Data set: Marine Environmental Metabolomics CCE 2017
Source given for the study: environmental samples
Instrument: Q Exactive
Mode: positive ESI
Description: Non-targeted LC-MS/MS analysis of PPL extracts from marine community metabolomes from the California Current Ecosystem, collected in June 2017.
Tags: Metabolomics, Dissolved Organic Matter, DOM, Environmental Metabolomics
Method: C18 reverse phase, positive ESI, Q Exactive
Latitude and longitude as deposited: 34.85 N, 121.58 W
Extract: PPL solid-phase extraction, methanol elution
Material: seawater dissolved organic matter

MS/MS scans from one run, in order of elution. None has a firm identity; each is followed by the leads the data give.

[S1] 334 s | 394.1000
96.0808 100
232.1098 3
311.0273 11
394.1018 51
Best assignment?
Small ions: 96.0808 C6H10N+.

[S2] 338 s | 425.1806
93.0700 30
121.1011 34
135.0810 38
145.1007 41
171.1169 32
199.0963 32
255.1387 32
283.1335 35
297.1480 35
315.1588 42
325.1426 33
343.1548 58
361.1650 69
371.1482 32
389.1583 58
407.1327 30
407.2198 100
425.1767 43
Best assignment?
Likely formula C21H28O9 ([M+H]+, ion C21H29O9+). Class: Prenol lipids.
Peak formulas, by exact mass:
425.1767 C21H29O9+ precursor
371.1482 C21H23O6+ (loss of 3 H2O)
361.1650 C20H25O6+ (loss of CH2O2 + H2O)
343.1548 C20H23O5+ (loss of CH6O4)
325.1426 C20H21O4+
315.1588 C19H23O4+
297.1480 C19H21O3+
283.1335 C18H19O3+
255.1387 C17H19O2+
199.0963 C10H15O4+
171.1169 C13H15+
135.0810 C9H11O+
93.0700 C7H9+

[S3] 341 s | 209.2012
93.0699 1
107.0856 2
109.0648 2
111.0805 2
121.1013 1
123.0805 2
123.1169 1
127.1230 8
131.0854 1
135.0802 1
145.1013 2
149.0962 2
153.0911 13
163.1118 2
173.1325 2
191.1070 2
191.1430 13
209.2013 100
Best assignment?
Best ion formula, uncertain: C13H25N2+. This spectrum alone may not be enough to confirm it.

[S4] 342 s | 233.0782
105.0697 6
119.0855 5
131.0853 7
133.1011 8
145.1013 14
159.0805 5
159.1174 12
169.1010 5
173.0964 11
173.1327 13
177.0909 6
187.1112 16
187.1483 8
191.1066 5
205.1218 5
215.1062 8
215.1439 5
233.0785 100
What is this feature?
Likely formula C11H14O4 ([M+Na]+, ion C11H14NaO4+).

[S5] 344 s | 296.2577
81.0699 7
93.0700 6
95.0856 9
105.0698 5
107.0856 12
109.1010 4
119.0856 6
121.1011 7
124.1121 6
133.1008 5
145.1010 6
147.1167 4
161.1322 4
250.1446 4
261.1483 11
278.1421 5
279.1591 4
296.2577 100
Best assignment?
Small ions: 124.1121 C8H14N+, 109.1010 C8H13+, 107.0856 C8H11+, 95.0856 C7H11+, 93.0700 C7H9+, 81.0699 C6H9+.

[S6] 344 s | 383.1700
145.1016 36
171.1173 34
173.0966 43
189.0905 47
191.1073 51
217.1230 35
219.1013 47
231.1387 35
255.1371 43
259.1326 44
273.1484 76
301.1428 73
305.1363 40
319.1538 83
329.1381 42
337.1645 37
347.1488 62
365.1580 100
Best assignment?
Likely formula C19H26O8 ([M+H]+, ion C19H27O8+).
Peak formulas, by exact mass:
347.1488 C19H23O6+ (loss of 2 H2O)
337.1645 C18H25O6+ (loss of CH2O2)
329.1381 C19H21O5+ (loss of 3 H2O)
319.1538 C18H23O5+ (loss of CH2O2 + H2O)
301.1428 C18H21O4+ (loss of CH6O4)
273.1484 C17H21O3+
259.1326 C16H19O3+
231.1387 C15H19O2+
219.1013 C13H15O3+
217.1230 C14H17O2+
191.1073 C12H15O2+
189.0905 C12H13O2+
173.0966 C12H13O+
171.1173 C13H15+

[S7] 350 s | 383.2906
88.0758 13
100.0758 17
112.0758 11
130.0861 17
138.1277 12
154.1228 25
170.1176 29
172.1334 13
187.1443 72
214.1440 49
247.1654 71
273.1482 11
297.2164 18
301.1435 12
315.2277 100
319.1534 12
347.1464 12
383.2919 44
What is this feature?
Precursor loses C5H8 to 315.2277. Small ions: 172.1334 C9H18NO2+, 170.1176 C9H16NO2+, 154.1228 C9H16NO+, 138.1277 C9H16N+, 130.0861 C6H12NO2+, 112.0758 C6H10NO+, 100.0758 C5H10NO+, 88.0758 C4H10NO+. Formula candidates: C21H39N2O4+ 0.36.

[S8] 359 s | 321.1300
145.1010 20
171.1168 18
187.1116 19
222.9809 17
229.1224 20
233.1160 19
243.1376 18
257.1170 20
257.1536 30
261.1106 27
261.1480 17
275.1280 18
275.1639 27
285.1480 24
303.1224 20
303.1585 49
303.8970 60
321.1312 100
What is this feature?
Composition C15H22NaO6+; not identified further. A better scan would help confirm this.

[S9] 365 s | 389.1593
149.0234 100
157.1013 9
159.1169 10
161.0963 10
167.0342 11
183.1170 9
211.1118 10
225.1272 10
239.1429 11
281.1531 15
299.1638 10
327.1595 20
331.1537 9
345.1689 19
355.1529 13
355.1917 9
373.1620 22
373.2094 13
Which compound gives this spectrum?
Best ion formula, uncertain: C21H25O7+.
Peak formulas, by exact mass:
345.1689 C20H25O5+ (loss of CO2)
331.1537 C19H23O5+ (loss of C2H2O2)
327.1595 C20H23O4+ (loss of CH2O3)
299.1638 C19H23O3+ (loss of C2H2O4)
281.1531 C19H21O2+
239.1429 C17H19O+
225.1272 C16H17O+
211.1118 C15H15O+
183.1170 C14H15+
167.0342 C8H7O4+
161.0963 C11H13O+
159.1169 C12H15+
157.1013 C12H13+
149.0234 C8H5O3+

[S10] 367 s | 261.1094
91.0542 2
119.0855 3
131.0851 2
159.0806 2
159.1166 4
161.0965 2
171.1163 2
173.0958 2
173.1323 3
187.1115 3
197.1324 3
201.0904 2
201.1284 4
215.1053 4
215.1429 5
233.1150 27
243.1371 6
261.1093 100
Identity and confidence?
Likely formula C13H18O4 ([M+Na]+, ion C13H18NaO4+). Another ion of the same compound would help confirm this.
Peak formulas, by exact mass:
261.1093 C13H18NaO4+ precursor
233.1150 C12H18NaO3+ (loss of CO)
215.1053 C12H16NaO2+ (loss of CH2O2)
201.0904 C13H13O2+ (loss of H5NaO2)
187.1115 C13H15O+ (loss of H3NaO3)
173.0958 C12H13O+ (loss of CH5NaO3)
161.0965 C11H13O+
159.1166 C12H15+
159.0806 C11H11O+
131.0851 C10H11+
119.0855 C9H11+
91.0542 C7H7+

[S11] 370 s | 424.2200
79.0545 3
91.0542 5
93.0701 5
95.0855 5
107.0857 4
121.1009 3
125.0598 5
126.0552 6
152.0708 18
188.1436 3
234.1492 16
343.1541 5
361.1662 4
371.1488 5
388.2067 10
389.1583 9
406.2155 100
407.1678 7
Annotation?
Small ions: 152.0708 C8H10NO2+, 126.0552 C6H8NO2+, 93.0701 C7H9+, 91.0542 C7H7+.

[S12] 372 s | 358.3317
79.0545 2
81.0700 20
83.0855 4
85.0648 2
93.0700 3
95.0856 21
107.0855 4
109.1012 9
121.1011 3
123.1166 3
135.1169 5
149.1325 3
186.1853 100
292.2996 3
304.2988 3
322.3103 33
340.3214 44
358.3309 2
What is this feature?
Likely formula C21H43NO3 ([M+H]+, ion C21H44NO3+).
Peak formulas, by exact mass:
358.3309 C21H44NO3+ precursor
340.3214 C21H42NO2+ (loss of H2O)
322.3103 C21H40NO+ (loss of 2 H2O)
186.1853 C11H24NO+
135.1169 C10H15+
109.1012 C8H13+
107.0855 C8H11+
95.0856 C7H11+
81.0700 C6H9+

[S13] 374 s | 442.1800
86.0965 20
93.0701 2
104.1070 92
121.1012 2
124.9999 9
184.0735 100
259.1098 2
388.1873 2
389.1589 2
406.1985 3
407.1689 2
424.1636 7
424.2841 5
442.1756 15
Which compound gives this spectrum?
Small ions: 104.1070 C5H14NO+, 86.0965 C5H12N+.

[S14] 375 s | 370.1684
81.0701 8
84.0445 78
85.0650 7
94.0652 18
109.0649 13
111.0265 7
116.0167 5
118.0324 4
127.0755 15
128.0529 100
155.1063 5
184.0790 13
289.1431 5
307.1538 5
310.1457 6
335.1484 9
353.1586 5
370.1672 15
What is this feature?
Likely formula C18H27NO5S ([M+H]+, ion C18H28NO5S+).
Peak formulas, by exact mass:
370.1672 C18H28NO5S+ precursor
307.1538 C17H23O5+ (loss of CH5NS)
289.1431 C17H21O4+ (loss of CH7NOS)
184.0790 C9H14NOS+
155.1063 C9H15O2+
128.0529 C6H10NS+
127.0755 C7H11O2+
118.0324 C4H8NOS+
116.0167 C4H6NOS+
111.0265 C6H7S+
109.0649 C7H9O+
94.0652 C6H8N+
85.0650 C5H9O+
84.0445 C4H6NO+
81.0701 C6H9+

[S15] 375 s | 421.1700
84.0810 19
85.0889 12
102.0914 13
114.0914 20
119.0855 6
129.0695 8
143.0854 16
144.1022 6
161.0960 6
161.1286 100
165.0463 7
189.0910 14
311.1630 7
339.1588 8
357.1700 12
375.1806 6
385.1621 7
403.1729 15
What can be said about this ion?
Small ions: 161.1286 C7H17N2O2+, 144.1022 C7H14NO2+, 143.0854 C11H11+, 129.0695 C10H9+, 119.0855 C9H11+, 114.0914 C6H12NO+, 102.0914 C5H12NO+, 84.0810 C5H10N+.

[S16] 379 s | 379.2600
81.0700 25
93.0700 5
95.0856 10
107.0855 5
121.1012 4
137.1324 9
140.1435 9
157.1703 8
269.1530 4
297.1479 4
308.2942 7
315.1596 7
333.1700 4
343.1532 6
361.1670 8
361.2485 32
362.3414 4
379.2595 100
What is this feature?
Best ion formula, uncertain: C21H35N2O4+.
Peak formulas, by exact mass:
379.2595 C21H35N2O4+ precursor
361.2485 C21H33N2O3+ (loss of H2O)
269.1530 C18H21O2+
157.1703 C9H21N2+
140.1435 C9H18N+
137.1324 C10H17+
107.0855 C8H11+
95.0856 C7H11+
93.0700 C7H9+
81.0700 C6H9+

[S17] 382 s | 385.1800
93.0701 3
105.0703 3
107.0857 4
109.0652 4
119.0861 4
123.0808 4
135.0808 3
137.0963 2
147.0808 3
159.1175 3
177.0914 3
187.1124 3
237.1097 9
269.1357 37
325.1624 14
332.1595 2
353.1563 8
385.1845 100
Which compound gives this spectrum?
Small ions: 135.0808 C9H11O+, 123.0808 C8H11O+, 119.0861 C9H11+, 109.0652 C7H9O+, 107.0857 C8H11+, 105.0703 C8H9+, 93.0701 C7H9+.

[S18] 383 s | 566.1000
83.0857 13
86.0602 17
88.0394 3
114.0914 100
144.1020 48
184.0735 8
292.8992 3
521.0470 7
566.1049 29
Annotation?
Small ions: 144.1020 C7H14NO2+, 114.0914 C6H12NO+, 86.0602 C4H8NO+, 83.0857 C6H11+.

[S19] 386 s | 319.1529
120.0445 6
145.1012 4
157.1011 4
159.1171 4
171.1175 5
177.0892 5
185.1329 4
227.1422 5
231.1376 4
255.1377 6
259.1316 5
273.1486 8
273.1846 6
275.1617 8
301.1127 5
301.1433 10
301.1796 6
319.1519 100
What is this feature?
Precursor loses H2O to 301.1433, CH2O2 to 273.1486, C2H4O2 to 259.1316, CH2O2 + H2O to 255.1377. Small ions: 159.1171 C12H15+, 157.1011 C12H13+.

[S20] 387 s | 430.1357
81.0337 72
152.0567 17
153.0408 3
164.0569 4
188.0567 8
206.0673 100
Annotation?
Small ions: 81.0337 C5H5O+.

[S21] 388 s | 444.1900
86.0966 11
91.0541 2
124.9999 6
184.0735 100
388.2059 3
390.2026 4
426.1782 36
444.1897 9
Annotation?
Small ions: 86.0966 C5H12N+. Formula candidates: C16H37ClNNaO7P+ 0.44; C19H31N3O7P+ 0.12.

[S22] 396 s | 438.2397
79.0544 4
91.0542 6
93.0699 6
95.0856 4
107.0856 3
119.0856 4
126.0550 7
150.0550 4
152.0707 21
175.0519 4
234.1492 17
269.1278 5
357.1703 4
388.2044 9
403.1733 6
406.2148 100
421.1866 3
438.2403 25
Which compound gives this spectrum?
Precursor loses CH4O to 406.2148. Small ions: 152.0707 C8H10NO2+, 126.0550 C6H8NO2+, 93.0699 C7H9+, 91.0542 C7H7+. Formula candidates: C23H37NO5P+ 0.09.

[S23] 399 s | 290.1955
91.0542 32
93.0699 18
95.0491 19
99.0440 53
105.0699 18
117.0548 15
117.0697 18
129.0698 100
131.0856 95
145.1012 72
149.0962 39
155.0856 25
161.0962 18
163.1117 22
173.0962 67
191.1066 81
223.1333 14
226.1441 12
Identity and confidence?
Formula candidates: C14H28NO5+ 0.56. If C14H28NO5+: assigned ions: 226.1441 C12H20NO3+, 223.1333 C13H19O3+, 191.1066 C12H15O2+, 173.0962 C12H13O+, 163.1117 C11H15O+, 161.0962 C11H13O+, 155.0856 C12H11+, 149.0962 C10H13O+, 131.0856 C10H11+, 129.0698 C10H9+, 117.0697 C9H9+, 117.0548 C5H9O3+, 105.0699 C8H9+, 99.0440 C5H7O2+, 95.0491 C6H7O+, 93.0699 C7H9+, 91.0542 C7H7+.

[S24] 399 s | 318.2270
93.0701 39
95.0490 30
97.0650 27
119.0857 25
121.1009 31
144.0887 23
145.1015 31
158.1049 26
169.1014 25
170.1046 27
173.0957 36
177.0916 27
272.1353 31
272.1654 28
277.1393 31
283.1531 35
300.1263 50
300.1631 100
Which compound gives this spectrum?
Small ions: 119.0857 C9H11+, 97.0650 C6H9O+, 95.0490 C6H7O+, 93.0701 C7H9+.

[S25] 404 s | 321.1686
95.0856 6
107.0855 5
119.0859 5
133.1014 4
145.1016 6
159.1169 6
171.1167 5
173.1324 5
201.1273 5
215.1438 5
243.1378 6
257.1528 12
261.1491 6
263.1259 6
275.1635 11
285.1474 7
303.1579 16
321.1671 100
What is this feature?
Precursor loses H2O to 303.1579, 2 H2O to 285.1474, CH2O2 to 275.1635, CH2O2 + H2O to 257.1528. Small ions: 173.1324 C13H17+, 171.1167 C13H15+, 159.1169 C12H15+, 119.0859 C9H11+, 107.0855 C8H11+, 95.0856 C7H11+.
